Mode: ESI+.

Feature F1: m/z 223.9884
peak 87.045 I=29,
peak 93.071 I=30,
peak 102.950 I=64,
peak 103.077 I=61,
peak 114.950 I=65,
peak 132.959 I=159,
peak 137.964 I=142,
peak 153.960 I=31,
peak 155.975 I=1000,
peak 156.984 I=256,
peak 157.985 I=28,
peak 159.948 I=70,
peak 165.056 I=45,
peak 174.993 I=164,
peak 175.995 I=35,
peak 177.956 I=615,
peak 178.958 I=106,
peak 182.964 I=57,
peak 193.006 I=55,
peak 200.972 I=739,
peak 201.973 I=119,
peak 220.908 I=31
Likely inorganic or metal-containing ion. (p = 0.80). Elutes at 0.2 min.

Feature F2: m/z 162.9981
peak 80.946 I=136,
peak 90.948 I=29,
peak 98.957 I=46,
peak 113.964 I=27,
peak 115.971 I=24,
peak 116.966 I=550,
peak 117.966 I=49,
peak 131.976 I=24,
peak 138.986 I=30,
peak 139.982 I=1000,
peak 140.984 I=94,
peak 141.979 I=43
Likely inorganic or metal-containing ion. (p = 0.80). Elutes at 0.2 min.

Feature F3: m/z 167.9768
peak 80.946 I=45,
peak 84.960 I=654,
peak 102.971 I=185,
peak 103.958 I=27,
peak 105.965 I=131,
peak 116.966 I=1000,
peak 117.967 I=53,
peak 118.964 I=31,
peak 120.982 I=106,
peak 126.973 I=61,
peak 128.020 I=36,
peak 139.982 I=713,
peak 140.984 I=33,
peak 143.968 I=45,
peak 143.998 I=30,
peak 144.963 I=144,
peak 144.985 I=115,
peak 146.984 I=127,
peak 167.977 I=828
Likely inorganic or metal-containing ion. (p = 0.80). Elutes at 0.3 min.

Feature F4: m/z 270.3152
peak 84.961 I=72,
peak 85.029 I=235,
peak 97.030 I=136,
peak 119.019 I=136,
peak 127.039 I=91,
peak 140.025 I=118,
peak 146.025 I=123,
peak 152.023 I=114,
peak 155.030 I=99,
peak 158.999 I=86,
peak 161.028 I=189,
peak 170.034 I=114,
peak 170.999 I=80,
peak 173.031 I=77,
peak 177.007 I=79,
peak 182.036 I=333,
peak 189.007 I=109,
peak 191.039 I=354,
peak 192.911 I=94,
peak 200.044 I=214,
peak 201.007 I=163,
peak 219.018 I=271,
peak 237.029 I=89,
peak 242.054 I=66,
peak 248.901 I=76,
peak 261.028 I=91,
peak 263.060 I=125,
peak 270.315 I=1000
Ion formula probably C18H40N+. This scan alone may not settle the call. Some main peaks are unassigned, so the spectrum may be mixed. Elutes at 0.3 min.

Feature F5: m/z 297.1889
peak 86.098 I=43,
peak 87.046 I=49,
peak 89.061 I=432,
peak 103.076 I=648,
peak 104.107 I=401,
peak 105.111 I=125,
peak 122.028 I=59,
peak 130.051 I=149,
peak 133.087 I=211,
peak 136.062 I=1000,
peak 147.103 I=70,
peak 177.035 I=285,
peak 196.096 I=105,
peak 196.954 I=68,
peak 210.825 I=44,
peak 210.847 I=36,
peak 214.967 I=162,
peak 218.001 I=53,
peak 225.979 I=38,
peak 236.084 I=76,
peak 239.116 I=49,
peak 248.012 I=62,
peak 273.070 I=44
Ion formula probably C13H29O7+. This scan alone may not settle the call. Some main peaks are unassigned, so the spectrum may be mixed. Elutes at 0.3 min.

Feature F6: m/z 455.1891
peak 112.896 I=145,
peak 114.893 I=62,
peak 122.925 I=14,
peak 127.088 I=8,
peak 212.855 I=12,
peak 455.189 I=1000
Composition C20H32NaO10+; not identified further. This ion alone may not settle the call. Elutes at 0.3 min.

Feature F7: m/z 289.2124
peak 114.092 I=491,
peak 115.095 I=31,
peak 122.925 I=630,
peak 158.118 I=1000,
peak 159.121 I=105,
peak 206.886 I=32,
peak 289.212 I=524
C14H29N2O4+; most likely C14H28N2O4 as [M+H]+. No structure assigned. (p = 0.84). Elutes at 0.3 min.
Peaks: 114.092: C6H12NO+ | 158.118: C8H16NO2+ | 289.212: precursor

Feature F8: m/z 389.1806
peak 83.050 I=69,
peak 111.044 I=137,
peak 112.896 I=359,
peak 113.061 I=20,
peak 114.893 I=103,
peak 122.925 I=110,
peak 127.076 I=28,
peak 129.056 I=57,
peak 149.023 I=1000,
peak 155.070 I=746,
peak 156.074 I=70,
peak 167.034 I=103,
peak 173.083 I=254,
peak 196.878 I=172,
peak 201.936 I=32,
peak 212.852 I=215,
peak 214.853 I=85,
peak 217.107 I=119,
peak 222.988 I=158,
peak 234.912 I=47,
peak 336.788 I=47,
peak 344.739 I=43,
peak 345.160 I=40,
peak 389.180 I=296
Tentatively 1,4,7,14,17-pentaoxacyclotricosane-8,13,18,23-tetrone, O=C1CCCCC(=O)OCCOC(=O)CCCCC(=O)OCCOCCO1 or a related isomer (C18H28O9, [M+H]+). (p = 0.51). Elutes at 0.3 min.
Chance of each structure: 1,4,7,14,17-pentaoxacyclotricosane-8,13,18,23-tetrone, O=C1CCCCC(=O)OCCOC(=O)CCCCC(=O)OCCOCCO1 as [M+H]+, p=0.27 | O=C(O)CCCCC(=O)OCCOCCOCCOC(=O)CCCCC(=O)O as [M+H-H2O]+, p=0.05 | other, p=0.68
Peaks: 83.050: C5H7O+ | 111.044: C6H7O2+ | 129.056: C6H9O3+ | 149.023: C8H5O3+ | 167.034: C8H7O4+ | 217.107: C10H17O5+ | 389.180: precursor

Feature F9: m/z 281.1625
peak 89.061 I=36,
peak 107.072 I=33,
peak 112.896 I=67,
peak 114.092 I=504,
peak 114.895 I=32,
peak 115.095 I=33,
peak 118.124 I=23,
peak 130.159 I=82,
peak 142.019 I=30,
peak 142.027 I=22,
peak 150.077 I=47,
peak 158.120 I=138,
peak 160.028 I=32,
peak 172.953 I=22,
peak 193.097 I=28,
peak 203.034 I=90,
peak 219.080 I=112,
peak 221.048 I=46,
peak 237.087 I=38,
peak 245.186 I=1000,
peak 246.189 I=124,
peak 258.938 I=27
Losses from the precursor: HCl to 245.186. By mass alone: 158.120 C8H16NO2+, 130.159 C8H20N+. Elutes at 0.4 min.

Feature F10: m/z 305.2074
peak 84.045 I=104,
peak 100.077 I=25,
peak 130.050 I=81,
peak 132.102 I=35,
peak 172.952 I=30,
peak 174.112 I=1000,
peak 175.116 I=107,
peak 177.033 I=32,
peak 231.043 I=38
Ion formula probably C14H29N2O5+. (p = 0.55). Elutes at 0.4 min.
Peaks: 84.045: C4H6NO+ | 130.050: C5H8NO3+ | 174.112: C8H16NO3+

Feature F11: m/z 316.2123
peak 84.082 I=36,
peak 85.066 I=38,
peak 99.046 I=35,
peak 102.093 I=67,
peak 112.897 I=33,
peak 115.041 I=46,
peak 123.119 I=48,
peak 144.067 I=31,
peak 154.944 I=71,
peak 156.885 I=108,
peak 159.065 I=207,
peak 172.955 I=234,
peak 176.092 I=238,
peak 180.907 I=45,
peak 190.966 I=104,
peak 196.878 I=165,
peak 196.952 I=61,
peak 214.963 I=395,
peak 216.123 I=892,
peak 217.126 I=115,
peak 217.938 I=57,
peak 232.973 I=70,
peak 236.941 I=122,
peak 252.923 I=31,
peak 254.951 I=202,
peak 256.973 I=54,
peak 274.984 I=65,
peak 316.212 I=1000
C16H30NO5+; most likely C16H29NO5 as [M+H]+. No structure assigned. Elutes at 0.4 min.

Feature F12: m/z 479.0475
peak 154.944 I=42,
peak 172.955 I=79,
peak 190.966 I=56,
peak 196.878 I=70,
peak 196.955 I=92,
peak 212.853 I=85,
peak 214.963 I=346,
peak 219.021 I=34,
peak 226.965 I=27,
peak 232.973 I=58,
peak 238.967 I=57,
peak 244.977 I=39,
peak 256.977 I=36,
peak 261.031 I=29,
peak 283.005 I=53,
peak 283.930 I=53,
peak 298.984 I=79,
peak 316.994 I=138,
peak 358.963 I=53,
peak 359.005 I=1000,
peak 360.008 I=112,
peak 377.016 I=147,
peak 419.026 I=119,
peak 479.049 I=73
Losses from the precursor: C2H4O2 to 419.026, C6H10O5 to 316.994. Elutes at 0.4 min.

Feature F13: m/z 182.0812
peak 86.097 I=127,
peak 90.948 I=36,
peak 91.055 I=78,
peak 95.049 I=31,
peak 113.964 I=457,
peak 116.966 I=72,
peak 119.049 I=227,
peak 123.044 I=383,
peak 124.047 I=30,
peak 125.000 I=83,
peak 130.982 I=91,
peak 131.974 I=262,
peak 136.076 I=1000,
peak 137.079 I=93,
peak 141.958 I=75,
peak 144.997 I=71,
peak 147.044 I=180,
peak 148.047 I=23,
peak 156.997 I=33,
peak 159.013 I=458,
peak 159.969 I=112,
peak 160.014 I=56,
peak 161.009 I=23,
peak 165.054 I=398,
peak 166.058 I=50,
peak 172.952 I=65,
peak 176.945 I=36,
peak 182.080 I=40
[M+H]+ of C9H11NO3; best candidate, uncertain: Tyrosine, NC(Cc1ccc(O)cc1)C(=O)O. (p = 0.60). Elutes at 0.4 min.
Chance of each structure for C9H11NO3 [M+H]+: Tyrosine, NC(Cc1ccc(O)cc1)C(=O)O, p=0.60 | other, p=0.40
Peaks: 91.055: C7H7+ | 119.049: C8H7O+ | 123.044: C7H7O2+ | 136.076: C8H10NO+ | 147.044: C9H7O2+ | 165.054: C9H9O3+ | 182.080: precursor

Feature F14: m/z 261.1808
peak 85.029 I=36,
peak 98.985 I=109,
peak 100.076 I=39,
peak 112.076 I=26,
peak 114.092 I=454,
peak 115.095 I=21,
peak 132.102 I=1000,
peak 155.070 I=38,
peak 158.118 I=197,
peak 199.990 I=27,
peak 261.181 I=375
Ion formula probably C12H25N2O4+. (p = 0.85). Elutes at 0.4 min.
Peaks: 114.092: C6H12NO+ | 132.102: C6H14NO2+ | 158.118: C8H16NO2+ | 261.181: precursor

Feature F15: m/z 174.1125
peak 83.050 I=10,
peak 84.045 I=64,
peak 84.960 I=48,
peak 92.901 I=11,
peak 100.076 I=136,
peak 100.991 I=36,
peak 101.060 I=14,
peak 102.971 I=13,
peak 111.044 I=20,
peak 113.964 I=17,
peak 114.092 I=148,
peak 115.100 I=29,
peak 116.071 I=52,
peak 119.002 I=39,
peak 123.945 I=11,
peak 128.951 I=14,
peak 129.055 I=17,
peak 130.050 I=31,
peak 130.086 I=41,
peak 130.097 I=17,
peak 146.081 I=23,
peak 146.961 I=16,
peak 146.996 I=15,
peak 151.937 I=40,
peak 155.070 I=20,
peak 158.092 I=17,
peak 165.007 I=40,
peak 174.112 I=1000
C8H16NO3+; most likely C8H15NO3 as [M+H]+. No structure assigned. (p = 0.88). Elutes at 0.4 min.
Peaks: 83.050: C5H7O+ | 84.045: C4H6NO+ | 100.076: C5H10NO+ | 101.060: C5H9O2+ | 111.044: C6H7O2+ | 114.092: C6H12NO+ | 116.071: C5H10NO2+ | 129.055: C6H9O3+ | 130.050: C5H8NO3+ | 130.086: C6H12NO2+ | 146.081: C6H12NO3+ | 174.112: precursor

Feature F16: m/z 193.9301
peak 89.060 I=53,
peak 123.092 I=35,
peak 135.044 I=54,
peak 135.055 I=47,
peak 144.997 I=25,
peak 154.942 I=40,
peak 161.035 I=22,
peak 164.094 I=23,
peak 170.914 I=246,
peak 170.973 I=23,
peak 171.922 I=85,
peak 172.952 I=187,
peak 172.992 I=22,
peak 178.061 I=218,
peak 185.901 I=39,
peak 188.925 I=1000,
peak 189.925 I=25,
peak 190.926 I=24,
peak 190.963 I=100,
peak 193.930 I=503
Probably not a sample metabolite as such: iron adduct ion, FeC3H5NO3Cl+. (p = 0.96). Elutes at 0.4 min.

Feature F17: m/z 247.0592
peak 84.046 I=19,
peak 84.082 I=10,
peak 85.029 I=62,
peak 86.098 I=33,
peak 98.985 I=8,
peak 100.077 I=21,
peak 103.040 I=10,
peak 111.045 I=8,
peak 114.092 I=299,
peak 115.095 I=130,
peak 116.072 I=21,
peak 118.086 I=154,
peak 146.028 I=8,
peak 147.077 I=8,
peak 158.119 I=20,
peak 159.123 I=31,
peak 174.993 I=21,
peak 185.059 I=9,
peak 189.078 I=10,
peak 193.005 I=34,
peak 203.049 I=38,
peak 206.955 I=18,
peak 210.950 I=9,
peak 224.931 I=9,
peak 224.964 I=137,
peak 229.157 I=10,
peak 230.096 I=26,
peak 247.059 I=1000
Ion formula probably C9H12KN4O2+. This ion alone may not settle the call. Elutes at 0.4 min.

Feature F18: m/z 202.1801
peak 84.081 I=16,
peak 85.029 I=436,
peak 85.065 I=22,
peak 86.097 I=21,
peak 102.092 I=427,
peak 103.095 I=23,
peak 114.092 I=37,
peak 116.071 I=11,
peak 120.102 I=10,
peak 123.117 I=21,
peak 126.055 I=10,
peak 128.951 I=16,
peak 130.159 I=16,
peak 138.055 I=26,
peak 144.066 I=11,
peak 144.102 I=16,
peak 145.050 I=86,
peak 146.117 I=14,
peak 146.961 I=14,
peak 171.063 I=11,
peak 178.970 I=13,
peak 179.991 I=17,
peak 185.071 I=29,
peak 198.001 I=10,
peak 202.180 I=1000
[M+H]+ of C11H23NO2; best candidate, uncertain: 4-Hydroxy-1-(2-hydroxyethyl)-2,2,6,6-tetramethylpiperidine, CC1(C)CC(O)CC(C)(C)N1CCO. (p = 0.68). Elutes at 0.4 min.
Chance of each structure for C11H23NO2 [M+H]+: 4-Hydroxy-1-(2-hydroxyethyl)-2,2,6,6-tetramethylpiperidine, CC1(C)CC(O)CC(C)(C)N1CCO, p=0.68 | other, p=0.32
Peaks: 85.029: C4H5O2+ | 85.065: C5H9O+ | 86.097: C5H12N+ | 102.092: C5H12NO+ | 114.092: C6H12NO+ | 123.117: C9H15+ | 202.180: precursor

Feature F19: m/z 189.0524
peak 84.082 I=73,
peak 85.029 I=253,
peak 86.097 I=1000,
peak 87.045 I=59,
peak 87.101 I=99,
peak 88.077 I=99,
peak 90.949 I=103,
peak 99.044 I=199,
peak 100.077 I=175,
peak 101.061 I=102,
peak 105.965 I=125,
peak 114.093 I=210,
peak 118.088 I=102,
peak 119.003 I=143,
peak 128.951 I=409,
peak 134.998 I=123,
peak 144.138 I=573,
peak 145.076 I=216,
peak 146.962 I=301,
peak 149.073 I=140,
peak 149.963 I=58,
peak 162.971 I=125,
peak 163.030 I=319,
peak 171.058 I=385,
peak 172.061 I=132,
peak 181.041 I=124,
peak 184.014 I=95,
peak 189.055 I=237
By mass alone: 87.045 C4H7O2+. Elutes at 0.4 min.

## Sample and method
Source: Homo sapiens
MS platform: Q Exactive
Preparation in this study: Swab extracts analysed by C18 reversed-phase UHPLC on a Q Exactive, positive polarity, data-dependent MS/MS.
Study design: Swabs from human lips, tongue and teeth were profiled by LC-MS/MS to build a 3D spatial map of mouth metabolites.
Material: mouth swab
Method: C18 RP-UHPLC, Q Exactive, positive mode
Title: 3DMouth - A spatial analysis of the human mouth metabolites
